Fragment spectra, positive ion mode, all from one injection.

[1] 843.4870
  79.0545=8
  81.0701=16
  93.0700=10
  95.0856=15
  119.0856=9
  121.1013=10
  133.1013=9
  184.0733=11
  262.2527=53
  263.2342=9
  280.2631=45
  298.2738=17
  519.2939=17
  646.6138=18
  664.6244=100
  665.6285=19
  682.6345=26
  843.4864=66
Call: Small ions: 119.0856 C9H11+, 95.0856 C7H11+, 93.0700 C7H9+, 81.0701 C6H9+, 79.0545 C6H7+. Formula: undetermined. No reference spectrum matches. tR 5.6 min.

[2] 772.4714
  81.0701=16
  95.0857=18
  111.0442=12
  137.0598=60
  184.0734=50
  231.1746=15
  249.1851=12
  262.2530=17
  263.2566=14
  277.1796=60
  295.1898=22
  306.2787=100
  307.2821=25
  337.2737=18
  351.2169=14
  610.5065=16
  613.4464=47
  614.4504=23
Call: Small ions: 111.0442 C6H7O2+, 95.0857 C7H11+, 81.0701 C6H9+. Formula: undetermined. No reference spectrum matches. tR 5.5 min.

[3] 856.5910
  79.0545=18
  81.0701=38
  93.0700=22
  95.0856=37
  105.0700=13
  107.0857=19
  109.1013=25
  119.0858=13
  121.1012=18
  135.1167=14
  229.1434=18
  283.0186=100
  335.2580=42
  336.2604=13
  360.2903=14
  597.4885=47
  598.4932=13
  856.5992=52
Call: Small ions: 135.1167 C10H15+, 119.0858 C9H11+, 109.1013 C8H13+, 107.0857 C8H11+, 105.0700 C8H9+, 95.0856 C7H11+, 93.0700 C7H9+, 81.0701 C6H9+, 79.0545 C6H7+. Formula: undetermined. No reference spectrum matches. tR 5.6 min.

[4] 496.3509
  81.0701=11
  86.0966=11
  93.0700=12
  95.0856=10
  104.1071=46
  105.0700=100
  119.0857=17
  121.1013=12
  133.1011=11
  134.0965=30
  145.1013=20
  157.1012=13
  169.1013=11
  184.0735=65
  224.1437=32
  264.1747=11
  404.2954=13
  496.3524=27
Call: Small ions: 169.1013 C13H13+, 157.1012 C12H13+, 145.1013 C11H13+, 134.0965 C9H12N+, 119.0857 C9H11+, 105.0700 C8H9+, 104.1071 C5H14NO+, 95.0856 C7H11+, 93.0700 C7H9+, 86.0966 C5H12N+, 81.0701 C6H9+. Possible markers: 104.1071 (choline). Formula: undetermined. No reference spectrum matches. tR 5.2 min.

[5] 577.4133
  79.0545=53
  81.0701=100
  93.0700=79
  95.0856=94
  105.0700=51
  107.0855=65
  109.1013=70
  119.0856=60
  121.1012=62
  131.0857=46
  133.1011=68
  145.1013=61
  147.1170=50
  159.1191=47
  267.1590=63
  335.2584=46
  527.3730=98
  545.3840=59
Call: Likely formula C34H56O7 ([M+H]+, ion C34H57O7+). tR 5.4 min.
Peak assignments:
79.0545: C6H7+
81.0701: C6H9+
93.0700: C7H9+
95.0856: C7H11+
105.0700: C8H9+
107.0855: C8H11+
109.1013: C8H13+
119.0856: C9H11+
131.0857: C10H11+
145.1013: C11H13+
147.1170: C11H15+
267.1590: C15H23O4+
335.2584: C21H35O3+
527.3730: C33H51O5+ (CH6O2 lost)
545.3840: C33H53O6+ (CH4O lost)

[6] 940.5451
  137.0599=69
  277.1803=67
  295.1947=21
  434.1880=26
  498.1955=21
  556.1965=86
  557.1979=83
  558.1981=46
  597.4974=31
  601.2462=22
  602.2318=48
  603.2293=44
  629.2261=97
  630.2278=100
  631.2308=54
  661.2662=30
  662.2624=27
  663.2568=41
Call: Formula: undetermined. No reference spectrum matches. tR 6.6 min.

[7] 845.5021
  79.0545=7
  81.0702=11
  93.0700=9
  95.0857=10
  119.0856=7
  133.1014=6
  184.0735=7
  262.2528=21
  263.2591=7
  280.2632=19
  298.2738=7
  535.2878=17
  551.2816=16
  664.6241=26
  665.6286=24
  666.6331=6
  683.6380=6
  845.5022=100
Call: Small ions: 119.0856 C9H11+, 95.0857 C7H11+, 93.0700 C7H9+, 81.0702 C6H9+, 79.0545 C6H7+. Formula: undetermined. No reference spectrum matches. tR 5.3 min.

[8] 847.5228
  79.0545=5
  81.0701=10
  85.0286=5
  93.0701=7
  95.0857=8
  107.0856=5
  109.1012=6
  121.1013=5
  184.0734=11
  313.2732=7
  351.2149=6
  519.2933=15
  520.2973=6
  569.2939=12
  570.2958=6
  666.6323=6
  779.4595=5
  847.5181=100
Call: Precursor loses C5H8 to 779.4595. Small ions: 109.1012 C8H13+, 107.0856 C8H11+, 95.0857 C7H11+, 93.0701 C7H9+, 85.0286 C4H5O2+, 81.0701 C6H9+, 79.0545 C6H7+. Formula: undetermined. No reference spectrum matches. tR 5.4 min.

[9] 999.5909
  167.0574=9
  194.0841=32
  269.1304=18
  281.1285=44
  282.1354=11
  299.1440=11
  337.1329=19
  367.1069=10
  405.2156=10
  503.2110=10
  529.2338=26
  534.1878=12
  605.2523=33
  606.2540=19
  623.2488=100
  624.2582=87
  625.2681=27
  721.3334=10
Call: Formula: undetermined. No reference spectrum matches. tR 6.5 min.

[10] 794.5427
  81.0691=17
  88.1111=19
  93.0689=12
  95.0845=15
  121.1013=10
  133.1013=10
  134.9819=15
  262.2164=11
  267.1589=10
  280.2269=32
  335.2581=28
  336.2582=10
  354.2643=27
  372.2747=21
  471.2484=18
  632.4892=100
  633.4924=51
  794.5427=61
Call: Precursor loses C6H10O5 to 632.4892. Formula: undetermined. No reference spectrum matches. tR 5.2 min.

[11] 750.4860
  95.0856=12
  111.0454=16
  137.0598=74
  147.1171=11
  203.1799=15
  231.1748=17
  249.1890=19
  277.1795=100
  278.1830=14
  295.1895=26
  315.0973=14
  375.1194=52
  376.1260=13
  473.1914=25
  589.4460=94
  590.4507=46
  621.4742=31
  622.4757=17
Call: Small ions: 147.1171 C11H15+, 95.0856 C7H11+. Formula: undetermined. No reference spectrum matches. tR 6.2 min.

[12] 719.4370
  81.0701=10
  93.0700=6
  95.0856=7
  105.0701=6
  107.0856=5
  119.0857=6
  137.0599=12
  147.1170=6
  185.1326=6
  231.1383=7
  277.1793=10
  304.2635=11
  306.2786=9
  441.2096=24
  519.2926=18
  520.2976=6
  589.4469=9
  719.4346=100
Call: Small ions: 147.1170 C11H15+, 119.0857 C9H11+, 107.0856 C8H11+, 105.0701 C8H9+, 95.0856 C7H11+, 93.0700 C7H9+, 81.0701 C6H9+. Formula: undetermined. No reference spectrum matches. tR 5.5 min.

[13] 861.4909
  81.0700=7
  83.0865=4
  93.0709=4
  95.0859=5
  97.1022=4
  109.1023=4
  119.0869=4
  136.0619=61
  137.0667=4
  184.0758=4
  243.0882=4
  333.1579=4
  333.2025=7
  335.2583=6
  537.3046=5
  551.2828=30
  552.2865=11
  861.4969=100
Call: Small ions: 136.0619 C5H6N5+, 95.0859 C7H11+, 81.0700 C6H9+. Possible markers: 136.0619 (protonated adenine). Formula: undetermined. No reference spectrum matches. tR 5.1 min.

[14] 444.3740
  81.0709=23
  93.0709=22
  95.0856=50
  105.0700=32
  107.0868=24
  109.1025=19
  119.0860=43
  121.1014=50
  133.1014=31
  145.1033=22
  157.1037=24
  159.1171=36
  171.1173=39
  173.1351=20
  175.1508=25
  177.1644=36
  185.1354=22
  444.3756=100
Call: Small ions: 171.1173 C13H15+, 159.1171 C12H15+, 119.0860 C9H11+, 105.0700 C8H9+, 95.0856 C7H11+. Formula: undetermined. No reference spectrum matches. tR 7.0 min.

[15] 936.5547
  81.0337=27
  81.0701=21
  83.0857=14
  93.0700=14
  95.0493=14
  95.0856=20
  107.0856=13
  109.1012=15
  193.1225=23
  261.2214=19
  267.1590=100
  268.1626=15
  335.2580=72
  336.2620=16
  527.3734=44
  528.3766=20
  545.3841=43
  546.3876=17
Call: Small ions: 109.1012 C8H13+, 107.0856 C8H11+, 95.0856 C7H11+, 95.0493 C6H7O+, 93.0700 C7H9+, 83.0857 C6H11+, 81.0701 C6H9+, 81.0337 C5H5O+. Formula: undetermined. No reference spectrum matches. tR 5.2 min.

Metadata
Species: Zea mays
Acquired on: Q-Exactive
Preparation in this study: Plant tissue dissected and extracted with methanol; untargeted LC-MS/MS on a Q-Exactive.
Material: corn plant tissue
Extract: methanol
Treatment: untreated control
Study: Corn-Bacillus Interaction V
Keywords: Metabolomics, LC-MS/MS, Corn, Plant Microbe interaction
